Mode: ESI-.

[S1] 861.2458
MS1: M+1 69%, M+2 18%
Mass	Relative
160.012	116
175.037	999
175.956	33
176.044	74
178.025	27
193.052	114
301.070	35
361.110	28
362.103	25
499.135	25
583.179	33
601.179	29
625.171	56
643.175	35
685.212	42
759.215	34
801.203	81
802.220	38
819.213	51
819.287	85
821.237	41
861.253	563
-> Ion formula C40H45O21-; adduct and structure open. This scan alone may not settle the call. Much of the strong signal is not assigned to this ion. RT 0.3 min. CE 20.

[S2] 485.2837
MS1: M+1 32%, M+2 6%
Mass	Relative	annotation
230.917	14
266.104	7
280.111	18
280.133	34
349.225	14
406.281	43
421.277	6
421.315	10
422.311	44
453.221	8
469.251	150	C28H38O4P- (CH4 lost)
470.218	8
470.263	46
471.255	15
485.282	999	C29H42O4P- precursor
-> Tentatively CC(C)(C)c1cc2c(c(C(C)(C)C)c1)OP(=O)(O)Oc1c(cc(C(C)(C)C)cc1C(C)(C)C)C2 (C29H43O4P, [M-H]-). This scan alone may not settle the call. Estimated probability 0.58. RT 1.8 min. CE 20.
Possible structures for C29H43O4P [M-H]- (probability): CC(C)(C)c1cc2c(c(C(C)(C)C)c1)OP(=O)(O)Oc1c(cc(C(C)(C)C)cc1C(C)(C)C)C2 0.58 | other 0.42

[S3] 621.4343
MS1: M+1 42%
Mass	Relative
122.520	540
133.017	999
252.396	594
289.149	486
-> Best ion formula, uncertain: C36H61O8-. This scan alone may not settle the call. Much of the strong signal is not assigned to this ion. RT 3.4 min. CE 20.

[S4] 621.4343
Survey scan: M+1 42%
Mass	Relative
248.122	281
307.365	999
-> Best ion formula, uncertain: C36H61O8-. This scan alone may not settle the call. Much of the strong signal is not assigned to this ion. RT 3.4 min. CE 20.

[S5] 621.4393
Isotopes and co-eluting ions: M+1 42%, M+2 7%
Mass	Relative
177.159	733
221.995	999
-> Best ion formula, uncertain: C36H61O8-. This scan alone may not settle the call. RT 3.4 min. CE 20.

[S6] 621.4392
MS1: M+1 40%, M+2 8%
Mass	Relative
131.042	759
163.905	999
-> Best ion formula, uncertain: C36H61O8-. This scan alone may not settle the call. Much of the strong signal is not assigned to this ion. RT 3.4 min. CE 20.

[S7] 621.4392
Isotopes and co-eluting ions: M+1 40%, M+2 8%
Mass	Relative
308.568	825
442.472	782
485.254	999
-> Best ion formula, uncertain: C36H61O8-. This scan alone may not settle the call. Much of the strong signal is not assigned to this ion. RT 3.4 min. CE 20.

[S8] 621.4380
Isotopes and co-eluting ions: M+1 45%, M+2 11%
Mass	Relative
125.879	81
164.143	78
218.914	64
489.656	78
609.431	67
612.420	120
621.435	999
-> Best ion formula, uncertain: C36H61O8-. This scan alone may not settle the call. RT 3.4 min. CE 20.

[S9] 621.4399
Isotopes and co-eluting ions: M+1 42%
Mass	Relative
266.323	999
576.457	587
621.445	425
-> Ion formula C36H61O8-; adduct and structure open. This scan alone may not settle the call. Much of the strong signal is not assigned to this ion. RT 3.4 min. CE 20.

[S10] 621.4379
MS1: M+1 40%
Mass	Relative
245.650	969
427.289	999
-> Best ion formula, uncertain: C36H61O8-. This scan alone may not settle the call. Much of the strong signal is not assigned to this ion. RT 3.4 min. CE 20.

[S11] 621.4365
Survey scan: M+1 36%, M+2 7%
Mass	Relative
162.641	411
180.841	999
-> Best ion formula, uncertain: C36H61O8-. This scan alone may not settle the call. Much of the strong signal is not assigned to this ion. RT 3.4 min. CE 20.

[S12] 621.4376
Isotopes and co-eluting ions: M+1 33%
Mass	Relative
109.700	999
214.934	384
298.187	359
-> Best ion formula, uncertain: C36H61O8-. This scan alone may not settle the call. Much of the strong signal is not assigned to this ion. RT 3.4 min. CE 20.

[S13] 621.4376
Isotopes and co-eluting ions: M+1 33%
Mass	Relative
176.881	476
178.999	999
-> Best ion formula, uncertain: C36H61O8-. This scan alone may not settle the call. Estimated probability 0.73. RT 3.4 min. CE 20.

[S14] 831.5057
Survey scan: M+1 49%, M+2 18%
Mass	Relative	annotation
152.996	25	C3H6O5P-
223.001	44	C6H8O7P-
223.013	13
224.010	12
241.015	283
241.097	25	C12H18O3P-
255.236	367
256.227	14
256.238	30
259.020	57
277.215	219	C18H29O2-
278.225	54
297.038	45
391.232	91
392.235	16
393.228	46	C22H33O6-
553.280	82	C25H46O11P-
554.299	13
571.283	48	C25H48O12P-
575.262	22	C27H44O11P-
588.556	21
831.499	999	C43H76O13P- precursor
-> Ion formula C43H76O13P-; adduct and structure open. Likely class: Glycerophospholipids. Estimated probability 0.99. RT 3.5 min. CE 20.

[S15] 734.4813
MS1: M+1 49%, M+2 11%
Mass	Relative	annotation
277.219	999	C18H29O2-
278.221	170
279.224	18
474.252	13
476.262	19
578.203	27
721.638	30
734.484	223	C41H69NO8P- precursor
-> Likely the lipid PE 36:6 (C41H70NO8P, [M-H]-). Estimated probability 0.87. RT 3.6 min. CE 20.

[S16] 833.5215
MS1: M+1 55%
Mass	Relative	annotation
152.997	25	C3H6O5P-
164.792	32
222.995	14
223.011	15	C6H7O9-
241.015	259
255.238	262
256.235	34
259.008	14	C9H7O9-
279.234	259	C18H31O2-
280.239	48
297.036	44
315.048	13
391.235	63	C19H35O8-
392.225	16
553.132	12
553.282	51
554.274	12
554.300	18
572.318	12
577.269	13
577.306	11
833.523	999	C43H78O13P- precursor
-> Ion formula C43H78O13P-; adduct and structure open. Likely class: Glycerophospholipids. Estimated probability 1.00. RT 3.7 min. CE 20.

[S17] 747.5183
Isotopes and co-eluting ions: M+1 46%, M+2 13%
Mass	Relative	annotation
152.993	66
171.008	16
209.017	11
227.029	24
255.233	806	C16H31O2-
256.221	58
256.235	205
263.902	11
281.084	15
281.213	36	C17H29O3-
281.246	874	C18H33O2-
282.248	196
283.249	42
391.226	20
417.252	56
418.257	14
466.247	13
483.276	29
490.464	30
508.721	14
645.532	17
747.522	999	C40H76O10P- precursor
-> Best ion formula, uncertain: C40H76O10P-. RT 4.0 min. CE 20.

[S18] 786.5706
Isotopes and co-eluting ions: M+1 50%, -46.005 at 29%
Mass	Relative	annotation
101.028	103
106.946	34
109.038	43
123.145	27
175.862	26
177.789	34
187.098	41	C9H15O4-
197.991	30
278.260	69
281.246	55	C18H33O2-
421.238	43	C27H33O4-
561.522	36
578.538	80
699.507	165	C39H71O10- (C4H9NO lost)
700.510	29
731.405	54
740.549	642
740.585	999
741.580	505
742.559	67
-> Best ion formula, uncertain: C43H80NO11-. This scan alone may not settle the call. Estimated probability 0.86. RT 4.1 min. CE 20.

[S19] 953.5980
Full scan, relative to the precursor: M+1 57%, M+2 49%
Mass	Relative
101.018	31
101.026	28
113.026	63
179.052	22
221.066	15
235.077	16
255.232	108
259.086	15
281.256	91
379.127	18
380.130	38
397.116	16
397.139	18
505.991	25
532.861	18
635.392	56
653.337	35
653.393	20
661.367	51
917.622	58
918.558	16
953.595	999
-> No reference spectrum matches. No formula scored well. Losses from the precursor: H2O + NH3 to 918.558, HCl to 917.622. By mass alone: 113.026 C5H5O3-. Possible markers: 113.026 (hexuronic acid or hexose fragment). RT 4.3 min. CE 20.

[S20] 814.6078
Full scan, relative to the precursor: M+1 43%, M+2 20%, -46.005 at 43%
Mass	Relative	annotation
101.021	93
179.055	64	C6H11O6-
234.228	50
279.224	44
281.259	36
327.289	54	C20H39O3-
352.314	38
552.692	35
588.534	102	C38H70NO3-
590.572	31
606.535	90	C34H72NO7-
727.527	100
730.563	57	C44H76NO7- (CH8O4 lost)
756.294	52
768.496	57
768.593	999	C44H82NO9- (CH2O2 lost)
768.653	169
769.583	270	C44H81O10- (CH3NO lost)
769.632	351
770.632	37
771.589	57
772.950	96
-> Best ion formula, uncertain: C45H84NO11-. Likely class: Sphingolipids. Estimated probability 0.76. RT 4.5 min. CE 20.

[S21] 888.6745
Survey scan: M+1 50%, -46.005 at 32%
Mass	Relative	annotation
119.034	85	C4H7O4-
131.034	44	C5H7O4-
136.868	34
143.036	34
160.996	30
179.945	174
200.892	25
237.990	44
299.880	25
375.989	35
383.342	40
438.377	161	C30H48NO-
439.418	42	C28H55O3-
440.449	85	C28H58NO2-
730.469	41
842.673	999	C48H92NO10- (CH2O2 lost)
843.683	436
844.681	96	C48H94NO10- (CO2 lost)
856.596	30
870.641	25
888.665	28
-> Best ion formula, uncertain: C49H94NO12-. Estimated probability 0.78. RT 5.3 min. CE 20.

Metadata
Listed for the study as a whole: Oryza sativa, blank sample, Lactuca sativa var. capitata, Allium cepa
Instrument: Waters Xevo G2 Q-Tof
Sample metadata: tissue: fruit storage parenchyma(fruit flesh); organism: Ananas comosus
Dataset: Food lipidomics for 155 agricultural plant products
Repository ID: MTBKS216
